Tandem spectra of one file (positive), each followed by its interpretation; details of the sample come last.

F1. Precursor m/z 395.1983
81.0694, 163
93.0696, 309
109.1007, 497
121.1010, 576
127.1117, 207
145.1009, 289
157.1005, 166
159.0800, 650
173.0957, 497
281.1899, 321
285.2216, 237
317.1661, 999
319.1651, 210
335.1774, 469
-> Formula candidates: C21H32O5P+, score 0.19; C20H31N2O4S+, score 0.09. Precursor loses C2H4O2 to 335.1774. Fragments with one fitting formula: 109.1007 C8H13+, 93.0696 C7H9+, 81.0694 C6H9+. Eluted at 11.4 min.

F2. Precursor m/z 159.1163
79.0532, 44 = C6H7+ loss of C6H8
91.0540, 188 = C7H7+ loss of C5H8
105.0694, 386 = C8H9+ loss of C4H6
115.0541, 248 = C9H7+ loss of C3H8
119.0855, 145 = C9H11+ loss of C3H4
129.0696, 502 = C10H9+ loss of C2H6
131.0852, 222
142.0768, 507
144.0927, 155 = C11H12+•
157.1010, 389
159.1166, 999
-> Ion formula probably C12H15+. Eluted at 11.1 min.

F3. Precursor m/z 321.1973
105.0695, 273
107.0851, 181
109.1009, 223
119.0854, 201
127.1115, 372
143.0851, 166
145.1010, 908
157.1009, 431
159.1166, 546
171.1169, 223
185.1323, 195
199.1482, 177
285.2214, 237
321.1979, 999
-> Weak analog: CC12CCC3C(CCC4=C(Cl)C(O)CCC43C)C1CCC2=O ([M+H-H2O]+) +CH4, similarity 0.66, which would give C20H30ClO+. Formula candidates: C20H30ClO+, score 0.16. Precursor loses HCl to 285.2214. Fragments with one fitting formula: 119.0854 C9H11+, 109.1009 C8H13+, 107.0851 C8H11+, 105.0695 C8H9+. Eluted at 11.5 min.

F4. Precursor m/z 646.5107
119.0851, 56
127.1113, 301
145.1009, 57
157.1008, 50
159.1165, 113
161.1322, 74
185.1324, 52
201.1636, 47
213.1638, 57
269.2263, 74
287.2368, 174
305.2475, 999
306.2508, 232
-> The ion is C40H69O6+. What was isolated is the M+1 isotope of that ion. Eluted at 11.0 min.

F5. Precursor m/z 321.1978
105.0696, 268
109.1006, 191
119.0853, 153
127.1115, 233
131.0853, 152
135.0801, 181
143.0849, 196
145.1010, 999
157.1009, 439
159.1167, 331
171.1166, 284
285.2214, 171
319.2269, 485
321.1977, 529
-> Precursor loses HCl to 285.2214. Fragments with one fitting formula: 135.0801 C9H11O+, 119.0853 C9H11+, 109.1006 C8H13+, 105.0696 C8H9+. Eluted at 11.1 min.

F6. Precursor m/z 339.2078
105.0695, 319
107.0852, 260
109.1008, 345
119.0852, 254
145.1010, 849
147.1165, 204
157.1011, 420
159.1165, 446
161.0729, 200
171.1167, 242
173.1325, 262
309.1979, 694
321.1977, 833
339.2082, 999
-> Formula candidates: C19H32O3P+, score 0.56; C20H32ClO2+, score 0.12; C21H32KO+, score 0.09. Assuming C19H32O3P+: assigned ions: 119.0852 C9H11+, 109.1008 C8H13+, 107.0852 C8H11+, 105.0695 C8H9+. Precursor loses H2O to 321.1977, CH2O to 309.1979. Eluted at 11.5 min.

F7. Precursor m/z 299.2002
105.0697, 99 = C8H9+
109.1011, 151 = C8H13+
121.1011, 116
127.1116, 180
133.1008, 91
139.1117, 86 = C9H15O+
143.0850, 91
145.1012, 132
157.1013, 155
159.0803, 179 = C11H11O+
161.0963, 196 = C11H13O+
173.0963, 137 = C12H13O+
283.2061, 210
299.2009, 999 = C20H27O2+ (precursor)
-> The ion is C20H27O2+. Eluted at 11.3 min.

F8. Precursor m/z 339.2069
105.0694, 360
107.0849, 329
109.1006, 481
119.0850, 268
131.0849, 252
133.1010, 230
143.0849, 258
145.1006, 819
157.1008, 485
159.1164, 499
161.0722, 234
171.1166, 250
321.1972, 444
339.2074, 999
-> Formula candidates: C19H32O3P+, score 0.15. Fragments with one fitting formula: 119.0850 C9H11+, 109.1006 C8H13+, 107.0849 C8H11+, 105.0694 C8H9+. Eluted at 10.8 min.

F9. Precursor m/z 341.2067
105.0697, 367 = C8H9+
107.0853, 299 = C8H11+
109.1008, 457 = C8H13+
119.0857, 311 = C9H11+
145.1010, 999
157.1013, 466
159.1166, 526
173.1326, 314
309.1984, 602
311.1952, 282
321.1979, 668
323.1957, 353
339.2087, 754
341.2068, 418 = C20H30NaO3+ (precursor)
-> Ion formula probably C20H30NaO3+. Another ion of the same compound would help confirm this. Eluted at 11.5 min.

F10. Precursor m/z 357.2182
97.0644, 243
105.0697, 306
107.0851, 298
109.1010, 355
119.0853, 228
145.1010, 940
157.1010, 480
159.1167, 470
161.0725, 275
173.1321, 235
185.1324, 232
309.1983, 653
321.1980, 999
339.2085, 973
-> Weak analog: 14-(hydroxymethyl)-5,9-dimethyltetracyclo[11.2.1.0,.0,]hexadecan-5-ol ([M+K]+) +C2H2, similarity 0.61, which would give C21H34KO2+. Formula candidates: C19H34O4P+, score 0.47. Precursor loses H2O to 339.2085, 2 H2O to 321.1980. Fragments with one fitting formula: 119.0853 C9H11+, 109.1010 C8H13+, 107.0851 C8H11+, 105.0697 C8H9+, 97.0644 C6H9O+. Eluted at 11.5 min.

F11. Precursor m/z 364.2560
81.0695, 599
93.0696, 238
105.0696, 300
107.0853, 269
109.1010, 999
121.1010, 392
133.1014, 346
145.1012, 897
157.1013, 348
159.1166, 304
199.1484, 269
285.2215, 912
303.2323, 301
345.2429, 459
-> Ion formula probably C22H35O4+. What was isolated is the M+1 isotope of that ion. Eluted at 11.3 min.

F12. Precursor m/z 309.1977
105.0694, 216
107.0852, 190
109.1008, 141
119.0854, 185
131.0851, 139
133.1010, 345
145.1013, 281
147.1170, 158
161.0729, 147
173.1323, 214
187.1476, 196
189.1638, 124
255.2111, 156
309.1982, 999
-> Formula candidates: C18H30O2P+, score 0.19; C19H30ClO+, score 0.13. Fragments with one fitting formula: 119.0854 C9H11+, 109.1008 C8H13+, 107.0852 C8H11+, 105.0694 C8H9+. Eluted at 11.5 min.

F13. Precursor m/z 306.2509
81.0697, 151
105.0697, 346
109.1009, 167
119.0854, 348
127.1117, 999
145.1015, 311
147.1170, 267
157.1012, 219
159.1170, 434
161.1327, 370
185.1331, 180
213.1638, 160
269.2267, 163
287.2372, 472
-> Fragments with one fitting formula: 109.1009 C8H13+, 105.0697 C8H9+, 81.0697 C6H9+. Eluted at 11.3 min.

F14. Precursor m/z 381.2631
81.0692, 172 = C6H9+
105.0695, 122 = C8H9+
109.1006, 110 = C8H13+
119.0851, 119 = C9H11+
127.1115, 744
133.1006, 107
145.1006, 500
157.1008, 296
159.1164, 999
171.1165, 124
187.1480, 94
199.1478, 287
285.2210, 738 = C20H29O+ loss of C2H8O4
303.2314, 688 = C20H31O2+ loss of C2H6O3
-> Ion C22H37O5+, likely [M+H]+ of C22H36O5; structure open. Eluted at 10.9 min.
Ranked candidates for C22H36O5 [M+H]+: C=C1C(OC(C)=O)CC(C(C)CCC(O)C(C)(C)O)C(O)C2C(C)=CCC12 (in silico) (0.06); C=C1CCC(C(C)CCC(O)C(C)(C)O)C(OC(C)=O)C2C1C=CC2(C)O (0.04); not listed (0.90)

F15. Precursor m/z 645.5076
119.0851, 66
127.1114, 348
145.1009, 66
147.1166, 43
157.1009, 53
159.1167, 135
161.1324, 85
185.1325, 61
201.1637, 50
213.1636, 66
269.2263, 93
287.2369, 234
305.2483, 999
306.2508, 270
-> The ion is C40H69O6+. Eluted at 11.1 min.

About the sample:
Source: Dictyota pinnatifida
MS platform: impact II
Preparation in this study: Organic extracts (MeOH; BuOH and EtOAc fractions of Dichothrix) analyzed by LC-MS/MS on a Bruker impact II.
Title: Sea Urchin Feeding studies
